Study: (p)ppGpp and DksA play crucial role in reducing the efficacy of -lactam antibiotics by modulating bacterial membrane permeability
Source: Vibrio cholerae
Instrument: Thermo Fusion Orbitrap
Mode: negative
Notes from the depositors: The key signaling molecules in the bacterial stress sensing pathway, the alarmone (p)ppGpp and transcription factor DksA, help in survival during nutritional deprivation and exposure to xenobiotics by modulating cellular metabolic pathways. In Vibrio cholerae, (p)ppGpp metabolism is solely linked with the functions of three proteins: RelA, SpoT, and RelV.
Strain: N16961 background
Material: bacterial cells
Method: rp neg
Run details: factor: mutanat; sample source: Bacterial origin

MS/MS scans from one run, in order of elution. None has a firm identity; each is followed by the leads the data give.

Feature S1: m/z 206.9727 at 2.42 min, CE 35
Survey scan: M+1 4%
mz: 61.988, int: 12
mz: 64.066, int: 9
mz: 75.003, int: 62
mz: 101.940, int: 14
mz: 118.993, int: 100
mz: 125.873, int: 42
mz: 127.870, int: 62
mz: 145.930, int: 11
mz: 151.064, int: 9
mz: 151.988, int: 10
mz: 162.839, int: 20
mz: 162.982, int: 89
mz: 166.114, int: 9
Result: Likely inorganic or metal-containing ion.

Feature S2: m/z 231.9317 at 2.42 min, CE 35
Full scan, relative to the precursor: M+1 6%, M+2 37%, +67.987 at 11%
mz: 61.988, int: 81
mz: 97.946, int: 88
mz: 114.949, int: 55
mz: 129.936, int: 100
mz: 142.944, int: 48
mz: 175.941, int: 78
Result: Likely inorganic or metal-containing ion.

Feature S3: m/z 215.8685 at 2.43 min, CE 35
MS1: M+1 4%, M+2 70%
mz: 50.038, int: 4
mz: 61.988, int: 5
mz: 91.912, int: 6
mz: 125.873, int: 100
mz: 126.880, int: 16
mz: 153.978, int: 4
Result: Likely inorganic or metal-containing ion.

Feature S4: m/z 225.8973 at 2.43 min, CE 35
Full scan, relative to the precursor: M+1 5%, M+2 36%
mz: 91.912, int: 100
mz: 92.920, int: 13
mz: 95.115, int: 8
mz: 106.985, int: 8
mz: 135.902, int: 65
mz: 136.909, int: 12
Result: Likely inorganic or metal-containing ion.

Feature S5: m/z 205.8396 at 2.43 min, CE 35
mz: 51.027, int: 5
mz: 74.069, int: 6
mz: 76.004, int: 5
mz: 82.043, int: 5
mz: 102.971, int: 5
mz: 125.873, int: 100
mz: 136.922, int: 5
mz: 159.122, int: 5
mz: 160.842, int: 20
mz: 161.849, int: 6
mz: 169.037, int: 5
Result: Likely inorganic or metal-containing ion.

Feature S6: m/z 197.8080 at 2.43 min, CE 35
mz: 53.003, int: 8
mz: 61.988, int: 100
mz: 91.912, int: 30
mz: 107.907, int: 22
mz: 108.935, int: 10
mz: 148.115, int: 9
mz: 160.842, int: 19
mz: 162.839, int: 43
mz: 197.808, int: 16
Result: Likely inorganic or metal-containing ion. This scan alone may not settle the call. The spectrum may be mixed.

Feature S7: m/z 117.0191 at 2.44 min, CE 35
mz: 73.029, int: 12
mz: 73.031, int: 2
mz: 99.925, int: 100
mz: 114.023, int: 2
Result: Tentative composition C4H5O4-. This scan alone may not settle the call. Much of the strong signal is not assigned to this ion. The spectrum may be mixed.

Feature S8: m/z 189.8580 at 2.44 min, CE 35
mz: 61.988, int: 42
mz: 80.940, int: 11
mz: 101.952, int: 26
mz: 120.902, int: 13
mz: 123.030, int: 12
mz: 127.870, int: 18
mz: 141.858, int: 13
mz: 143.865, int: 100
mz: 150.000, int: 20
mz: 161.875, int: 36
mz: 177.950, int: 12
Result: Likely inorganic or metal-containing ion. This scan alone may not settle the call.

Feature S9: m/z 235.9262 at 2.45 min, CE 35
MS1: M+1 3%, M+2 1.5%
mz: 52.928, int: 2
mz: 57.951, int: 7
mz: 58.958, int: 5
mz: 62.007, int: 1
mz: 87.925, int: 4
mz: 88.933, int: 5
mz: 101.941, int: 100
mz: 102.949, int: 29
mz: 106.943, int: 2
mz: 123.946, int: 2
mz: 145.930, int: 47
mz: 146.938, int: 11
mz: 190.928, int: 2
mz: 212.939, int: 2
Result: Likely inorganic or metal-containing ion.

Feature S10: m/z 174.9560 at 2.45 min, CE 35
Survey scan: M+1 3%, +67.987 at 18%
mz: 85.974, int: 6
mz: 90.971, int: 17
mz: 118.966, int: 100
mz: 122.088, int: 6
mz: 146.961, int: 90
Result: Likely calcium adduct ion: CaC3H3O6-.

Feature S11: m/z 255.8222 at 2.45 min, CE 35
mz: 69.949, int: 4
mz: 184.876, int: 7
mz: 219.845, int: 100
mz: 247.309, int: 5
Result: Likely inorganic or metal-containing ion.

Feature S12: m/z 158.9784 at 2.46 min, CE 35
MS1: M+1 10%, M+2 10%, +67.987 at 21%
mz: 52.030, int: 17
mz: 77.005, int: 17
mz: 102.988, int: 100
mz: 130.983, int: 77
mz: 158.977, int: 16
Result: Likely magnesium adduct ion: MgC3H3O6-. This scan alone may not settle the call.

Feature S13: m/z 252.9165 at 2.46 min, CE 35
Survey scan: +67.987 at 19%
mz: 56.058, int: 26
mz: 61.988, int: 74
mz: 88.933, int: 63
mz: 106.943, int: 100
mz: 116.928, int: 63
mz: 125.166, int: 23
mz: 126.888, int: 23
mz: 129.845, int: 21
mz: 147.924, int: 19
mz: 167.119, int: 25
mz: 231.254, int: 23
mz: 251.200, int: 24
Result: Likely inorganic or metal-containing ion.

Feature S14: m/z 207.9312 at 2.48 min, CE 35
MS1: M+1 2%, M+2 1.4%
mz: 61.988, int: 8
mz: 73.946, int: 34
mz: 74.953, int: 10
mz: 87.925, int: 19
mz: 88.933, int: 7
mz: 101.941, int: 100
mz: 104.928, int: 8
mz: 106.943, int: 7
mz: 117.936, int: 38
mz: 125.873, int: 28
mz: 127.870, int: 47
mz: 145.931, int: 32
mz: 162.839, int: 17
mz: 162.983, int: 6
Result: Likely inorganic or metal-containing ion.

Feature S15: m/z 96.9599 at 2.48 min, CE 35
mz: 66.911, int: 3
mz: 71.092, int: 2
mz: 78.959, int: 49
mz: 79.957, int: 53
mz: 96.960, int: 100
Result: Likely inorganic or metal-containing ion. This scan alone may not settle the call.
